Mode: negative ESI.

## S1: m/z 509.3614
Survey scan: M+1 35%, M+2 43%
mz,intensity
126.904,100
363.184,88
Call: Ion formula probably C27H54ClO6-. Another ion of the same compound would help confirm this. Much of the strong signal is not assigned to this ion. Observed at 10.4 min.

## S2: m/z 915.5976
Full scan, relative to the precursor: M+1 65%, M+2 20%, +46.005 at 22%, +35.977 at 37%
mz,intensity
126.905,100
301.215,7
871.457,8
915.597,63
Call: Ion formula probably C56H83O10-. A better scan would help confirm this. Much of the strong signal is not assigned to this ion. Observed at 11.0 min.

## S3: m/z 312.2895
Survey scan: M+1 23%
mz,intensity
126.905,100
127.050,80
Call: Ion formula probably C19H38NO2-. A better scan would help confirm this. Much of the strong signal is not assigned to this ion. Observed at 10.4 min.

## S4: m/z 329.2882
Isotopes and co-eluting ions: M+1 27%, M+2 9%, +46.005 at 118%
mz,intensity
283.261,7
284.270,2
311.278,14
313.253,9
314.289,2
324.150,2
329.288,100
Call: Ion formula probably C20H41OS-. A better scan would help confirm this. Observed at 10.5 min.

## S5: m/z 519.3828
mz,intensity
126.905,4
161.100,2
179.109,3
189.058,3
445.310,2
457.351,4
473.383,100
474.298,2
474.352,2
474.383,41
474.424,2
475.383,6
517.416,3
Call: Tentative formulas, best first: C28H56O6P- (score 0.80, explains 50%). The first would be C28H57O6P as [M-H]-. Observed at 10.5 min.

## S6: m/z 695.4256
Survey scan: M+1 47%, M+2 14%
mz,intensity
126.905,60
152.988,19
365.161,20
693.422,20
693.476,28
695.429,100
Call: Ion formula probably C40H59N2O8-. A better scan would help confirm this. Observed at 10.7 min.

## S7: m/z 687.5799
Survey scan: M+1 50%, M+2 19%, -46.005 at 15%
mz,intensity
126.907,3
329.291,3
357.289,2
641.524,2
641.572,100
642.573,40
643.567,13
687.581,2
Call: Reads as inorganic or metal-containing ion. Estimated probability 0.80. Observed at 10.9 min.

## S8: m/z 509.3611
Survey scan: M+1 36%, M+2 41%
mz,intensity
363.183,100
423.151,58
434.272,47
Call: Ion formula probably C27H54ClO6-. Another ion of the same compound would help confirm this. Much of the strong signal is not assigned to this ion. Observed at 10.4 min.

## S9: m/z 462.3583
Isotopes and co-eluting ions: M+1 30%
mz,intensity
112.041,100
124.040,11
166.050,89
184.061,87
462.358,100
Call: Ion formula probably C28H48NO4-. Estimated probability 0.57. Observed at 10.9 min.
Assigned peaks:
  112.041 C5H6NO2-
  124.040 C6H6NO2-
  166.050 C8H8NO3-
  184.061 C8H10NO4-
  462.358 precursor

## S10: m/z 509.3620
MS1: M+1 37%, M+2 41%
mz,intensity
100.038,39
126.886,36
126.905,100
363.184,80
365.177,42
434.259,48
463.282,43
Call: Ion formula probably C33H49O4-. A better scan would help confirm this. Much of the strong signal is not assigned to this ion. Observed at 10.6 min.

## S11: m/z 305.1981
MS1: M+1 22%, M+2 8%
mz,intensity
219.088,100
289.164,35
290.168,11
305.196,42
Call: Ion formula probably C15H29O6-. A better scan would help confirm this. Estimated probability 0.79. Observed at 10.8 min.
Assigned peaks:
  219.088 C9H15O6- (C6H14 lost)
  305.196 precursor

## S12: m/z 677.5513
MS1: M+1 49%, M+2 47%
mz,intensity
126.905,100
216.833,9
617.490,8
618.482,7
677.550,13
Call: Reads as inorganic or metal-containing ion. A better scan would help confirm this. Estimated probability 0.78. Observed at 11.1 min.

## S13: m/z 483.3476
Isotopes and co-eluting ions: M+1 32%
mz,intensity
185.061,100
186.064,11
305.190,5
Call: C31H47O4-; most likely C31H48O4 as [M-H]-. No structure assigned. Likely class: Prenol lipids. Estimated probability 0.78. Observed at 11.1 min.
Assigned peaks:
  185.061 C12H9O2-

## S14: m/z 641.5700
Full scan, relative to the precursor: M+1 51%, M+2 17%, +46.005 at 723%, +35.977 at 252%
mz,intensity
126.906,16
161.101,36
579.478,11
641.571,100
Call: Ion formula probably C39H77O6-. A better scan would help confirm this. Observed at 10.8 min.

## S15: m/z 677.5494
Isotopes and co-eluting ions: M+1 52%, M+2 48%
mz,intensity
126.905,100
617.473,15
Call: Reads as inorganic or metal-containing ion. A better scan would help confirm this. Estimated probability 0.78. Observed at 10.4 min.

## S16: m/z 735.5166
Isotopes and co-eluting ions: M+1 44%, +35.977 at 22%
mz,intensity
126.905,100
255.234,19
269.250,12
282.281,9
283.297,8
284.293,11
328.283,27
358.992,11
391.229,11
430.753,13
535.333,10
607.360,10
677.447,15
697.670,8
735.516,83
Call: Ion formula probably C39H76O10P-. A better scan would help confirm this. Much of the strong signal is not assigned to this ion. Observed at 11.1 min.

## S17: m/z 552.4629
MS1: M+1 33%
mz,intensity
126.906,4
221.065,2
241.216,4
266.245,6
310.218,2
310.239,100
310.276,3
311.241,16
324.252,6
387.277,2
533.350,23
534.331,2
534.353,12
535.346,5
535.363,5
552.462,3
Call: Tentatively CC(C)CCCCCCCCCCCC(=O)OC(CCCCCCCCCCC(C)C)CC(=O)NCC(=O)O or a related isomer (C33H63NO5, [M-H]-). Likely class: Carboxylic acids and derivatives. Estimated probability 0.52. Observed at 11.0 min.
Assigned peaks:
  310.239 C18H32NO3-
  552.462 precursor
Chance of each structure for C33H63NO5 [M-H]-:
  Topostin B-553, CCCCCCCCCCCCCC(CC(=O)NCC(=O)O)OC(=O)CCCCCCCCCCCC(C)C, p=0.08
  NAGly 15:0/16:0, CCCCCCCCCCCCCCC(=O)OC(CCCCCCCC)CCCCCCC(=O)NCC(=O)O, p=0.07
  CC(C)CCCCCCCCCCCC(=O)OC(CCCCCCCCCCC(C)C)CC(=O)NCC(=O)O, p=0.05
  other, p=0.80

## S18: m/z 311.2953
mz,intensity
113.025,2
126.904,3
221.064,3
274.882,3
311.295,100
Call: Ion formula C20H39O2-; adduct and structure open. A better scan would help confirm this. Observed at 11.0 min.

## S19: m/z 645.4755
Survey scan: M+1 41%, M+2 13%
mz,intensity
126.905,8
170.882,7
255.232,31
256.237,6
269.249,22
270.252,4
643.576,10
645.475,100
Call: Ion formula probably C36H69O7S-. A better scan would help confirm this. Estimated probability 0.70. Observed at 10.6 min.
Assigned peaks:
  255.232 C16H31O2-
  269.249 C17H33O2-
  645.475 precursor

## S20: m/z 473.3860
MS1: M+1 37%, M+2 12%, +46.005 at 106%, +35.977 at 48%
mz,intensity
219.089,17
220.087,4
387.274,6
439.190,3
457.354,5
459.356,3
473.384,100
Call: Ion formula probably C27H53O6-. Another ion of the same compound would help confirm this. Observed at 10.8 min.

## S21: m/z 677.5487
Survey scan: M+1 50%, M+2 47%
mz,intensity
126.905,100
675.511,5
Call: Reads as inorganic or metal-containing ion. A better scan would help confirm this. Estimated probability 0.78. Observed at 10.6 min.

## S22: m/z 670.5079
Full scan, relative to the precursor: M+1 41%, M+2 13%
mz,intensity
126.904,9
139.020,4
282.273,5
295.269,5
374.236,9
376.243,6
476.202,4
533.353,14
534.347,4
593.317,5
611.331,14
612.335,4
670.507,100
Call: Ion formula probably C38H72NO6S-. A better scan would help confirm this. Observed at 10.4 min.

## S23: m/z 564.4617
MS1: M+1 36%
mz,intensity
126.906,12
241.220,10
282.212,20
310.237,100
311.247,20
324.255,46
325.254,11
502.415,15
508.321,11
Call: Ion formula probably C34H62NO5-. A better scan would help confirm this. Observed at 10.6 min.

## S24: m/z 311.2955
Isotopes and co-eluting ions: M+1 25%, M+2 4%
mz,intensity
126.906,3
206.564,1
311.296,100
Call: Ion formula C20H39O2-; adduct and structure open. A better scan would help confirm this. Observed at 11.1 min.

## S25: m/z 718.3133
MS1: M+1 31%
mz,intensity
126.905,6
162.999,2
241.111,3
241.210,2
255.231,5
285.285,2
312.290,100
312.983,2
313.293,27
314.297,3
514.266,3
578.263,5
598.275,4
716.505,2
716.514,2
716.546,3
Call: Tentative formulas, best first: C40H46F2N3O5S- (score 0.22, explains 79%). Observed at 10.5 min.

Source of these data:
Organism: Asparagopsis taxiformis
MS platform: Bruker timsTOF
Preparation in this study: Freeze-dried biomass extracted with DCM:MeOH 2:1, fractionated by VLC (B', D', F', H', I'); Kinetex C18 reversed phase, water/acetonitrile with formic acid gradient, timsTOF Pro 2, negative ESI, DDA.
Sampling year: 2021
Time: Summer
Material: gametophyte thalli
Extract: crude extract
Run details: fractiontype: Crude
Title: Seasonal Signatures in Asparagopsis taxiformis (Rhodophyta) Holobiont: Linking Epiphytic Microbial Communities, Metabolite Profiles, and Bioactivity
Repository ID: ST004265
